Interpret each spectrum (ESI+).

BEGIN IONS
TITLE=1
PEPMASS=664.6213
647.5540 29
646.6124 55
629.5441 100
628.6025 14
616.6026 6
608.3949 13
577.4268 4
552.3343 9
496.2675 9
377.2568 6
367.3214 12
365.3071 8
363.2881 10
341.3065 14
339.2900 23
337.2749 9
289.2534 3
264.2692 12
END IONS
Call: Losses from the precursor: H2O to 646.6124, 2 H2O to 628.6025. Fragment formulas: 646.6124 C42H80NO3+, 628.6025 C42H78NO2+, 339.2900 C21H39O3+. Ion formula probably C42H82NO4+. RT 494 s.

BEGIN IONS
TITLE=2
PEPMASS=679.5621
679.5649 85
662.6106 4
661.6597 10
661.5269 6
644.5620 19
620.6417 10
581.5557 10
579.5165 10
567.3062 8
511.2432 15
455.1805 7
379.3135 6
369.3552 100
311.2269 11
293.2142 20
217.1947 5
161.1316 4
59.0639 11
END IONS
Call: Ion formula probably C45H75O4+. This scan alone may not settle the call. RT 526 s.

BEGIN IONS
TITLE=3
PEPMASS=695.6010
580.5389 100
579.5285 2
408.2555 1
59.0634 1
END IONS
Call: Likely inorganic or metal-containing ion. This scan alone may not settle the call. RT 554 s.

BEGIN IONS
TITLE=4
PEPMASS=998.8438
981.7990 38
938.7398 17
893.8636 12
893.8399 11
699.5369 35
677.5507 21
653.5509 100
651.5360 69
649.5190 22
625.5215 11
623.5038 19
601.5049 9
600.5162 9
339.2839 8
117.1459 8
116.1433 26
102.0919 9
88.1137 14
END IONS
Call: Small ions: 116.1433 C7H18N+, 102.0919 C5H12NO+. No confident formula. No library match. RT 614 s.

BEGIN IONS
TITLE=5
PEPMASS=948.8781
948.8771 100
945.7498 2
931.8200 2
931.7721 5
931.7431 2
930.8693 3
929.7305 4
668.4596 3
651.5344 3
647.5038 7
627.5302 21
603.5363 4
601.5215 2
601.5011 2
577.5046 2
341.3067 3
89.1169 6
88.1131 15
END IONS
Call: Losses from the precursor: H2O to 930.8693. Small ions: 88.1131 C5H14N+. No confident formula. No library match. RT 623 s.

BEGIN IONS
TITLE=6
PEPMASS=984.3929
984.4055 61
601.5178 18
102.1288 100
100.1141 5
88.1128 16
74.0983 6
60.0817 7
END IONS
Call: Small ions: 88.1128 C5H14N+, 60.0817 C3H10N+. No confident formula. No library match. RT 629 s.

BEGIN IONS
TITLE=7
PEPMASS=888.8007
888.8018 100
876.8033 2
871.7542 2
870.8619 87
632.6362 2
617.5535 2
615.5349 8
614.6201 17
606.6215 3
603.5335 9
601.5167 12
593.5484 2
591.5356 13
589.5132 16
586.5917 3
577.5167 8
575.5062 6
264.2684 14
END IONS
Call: Peaks explained: 591.5356 C38H71O4+, 264.2684 C18H34N+. Ion formula C56H106NO6+; adduct and structure open. RT 633 s.

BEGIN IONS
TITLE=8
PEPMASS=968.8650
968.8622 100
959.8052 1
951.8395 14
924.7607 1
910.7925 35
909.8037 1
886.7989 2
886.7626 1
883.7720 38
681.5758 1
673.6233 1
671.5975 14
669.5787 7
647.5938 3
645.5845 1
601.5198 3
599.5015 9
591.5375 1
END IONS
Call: Losses from the precursor: NH3 to 951.8395. Main product ions: 951.8395 C62H111O6+, 910.7925 C58H104NO6+, 671.5975 C44H79O4+, 599.5015 C39H67O4+. Ion formula C62H114NO6+; adduct and structure open. Likely class: Glycerolipids. RT 647 s.

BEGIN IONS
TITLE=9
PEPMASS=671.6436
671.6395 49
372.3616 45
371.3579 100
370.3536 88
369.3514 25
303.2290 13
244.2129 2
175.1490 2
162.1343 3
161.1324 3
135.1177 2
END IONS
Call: Ion formula probably C44H83N2O2+. This ion alone may not settle the call. RT 656 s.

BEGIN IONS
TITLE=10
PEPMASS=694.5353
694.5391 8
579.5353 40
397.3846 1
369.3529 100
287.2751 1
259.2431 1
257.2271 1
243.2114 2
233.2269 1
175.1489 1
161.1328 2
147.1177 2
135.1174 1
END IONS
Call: Probably PA 34:0, C37H73O8P, as [M+NH4]+. This ion alone may not settle the call. RT 659 s.

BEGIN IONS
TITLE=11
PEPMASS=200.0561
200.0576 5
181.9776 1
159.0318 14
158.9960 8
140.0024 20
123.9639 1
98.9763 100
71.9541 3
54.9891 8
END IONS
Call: Reads as calcium adduct ion (CaC5H15NO3Na+). RT 752 s.

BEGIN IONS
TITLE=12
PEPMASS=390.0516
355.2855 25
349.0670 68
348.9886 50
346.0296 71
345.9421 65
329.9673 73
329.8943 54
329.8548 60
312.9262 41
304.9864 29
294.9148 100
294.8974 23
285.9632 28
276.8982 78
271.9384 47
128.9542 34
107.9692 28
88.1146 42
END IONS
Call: Likely inorganic or metal-containing ion. RT 795 s.

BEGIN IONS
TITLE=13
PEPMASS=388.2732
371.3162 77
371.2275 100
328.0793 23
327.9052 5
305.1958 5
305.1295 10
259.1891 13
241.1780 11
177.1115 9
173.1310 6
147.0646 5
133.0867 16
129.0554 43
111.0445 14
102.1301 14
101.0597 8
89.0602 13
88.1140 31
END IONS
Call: Small ions: 133.0867 C6H13O3+, 129.0554 C6H9O3+, 111.0445 C6H7O2+, 89.0602 C4H9O2+. No confident formula. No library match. RT 1008 s.

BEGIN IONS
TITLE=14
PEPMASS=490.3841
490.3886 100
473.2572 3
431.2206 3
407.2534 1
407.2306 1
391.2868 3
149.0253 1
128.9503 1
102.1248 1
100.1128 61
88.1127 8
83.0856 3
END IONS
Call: Small ions: 100.1128 C6H14N+, 88.1127 C5H14N+. No confident formula. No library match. RT 1070 s.

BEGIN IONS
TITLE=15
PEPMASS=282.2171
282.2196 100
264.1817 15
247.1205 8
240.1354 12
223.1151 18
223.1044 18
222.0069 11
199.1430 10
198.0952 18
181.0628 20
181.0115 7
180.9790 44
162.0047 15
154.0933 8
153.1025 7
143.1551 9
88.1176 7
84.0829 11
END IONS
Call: Small ions: 153.1025 C8H13N2O+, 143.1551 C8H19N2+. No confident formula. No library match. RT 1080 s.

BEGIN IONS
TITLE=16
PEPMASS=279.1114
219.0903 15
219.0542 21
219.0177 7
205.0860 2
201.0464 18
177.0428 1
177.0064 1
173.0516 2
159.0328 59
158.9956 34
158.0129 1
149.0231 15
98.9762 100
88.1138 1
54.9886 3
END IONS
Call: Likely metal adduct ion. RT 1105 s.

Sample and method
Organism: Homo sapiens
Clinical group: scleroderma, high risk, normal pulmonary pressures
Material: plasma
Method: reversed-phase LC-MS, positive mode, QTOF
Treatment: peak exercise
Project: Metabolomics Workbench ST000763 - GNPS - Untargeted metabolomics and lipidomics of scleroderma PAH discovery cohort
